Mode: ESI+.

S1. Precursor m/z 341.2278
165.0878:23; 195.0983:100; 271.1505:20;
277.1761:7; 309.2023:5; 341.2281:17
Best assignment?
Formula candidates: C17H34NaO5+ (score 0.19, explains 100%). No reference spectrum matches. Eluted at 4.5 min.

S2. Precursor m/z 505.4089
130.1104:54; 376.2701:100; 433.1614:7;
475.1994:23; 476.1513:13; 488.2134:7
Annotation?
Formula candidates: C29H53N4O3+ (score 0.43, explains 47%). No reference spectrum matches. Eluted at 4.8 min.

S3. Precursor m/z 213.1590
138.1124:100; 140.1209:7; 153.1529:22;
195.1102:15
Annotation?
Tentative composition C11H21N2O2+. This scan alone may not settle the call. Much of the strong signal is not assigned to this ion. Eluted at 4.5 min.

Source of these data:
Organism or sample type: Homo sapiens
Instrument: LTQ Orbitrap Velos
Preparation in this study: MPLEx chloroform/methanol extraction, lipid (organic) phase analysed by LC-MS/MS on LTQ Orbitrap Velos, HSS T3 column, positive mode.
Treatment: mock infection
Method: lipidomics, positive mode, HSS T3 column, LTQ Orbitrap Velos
Time: 0 h
Material: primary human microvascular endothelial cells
Extract: MPLEx chloroform phase (lipids)
Study: Primary human microvascular endothelial cells lipidome response to an icMERS (GNPS)
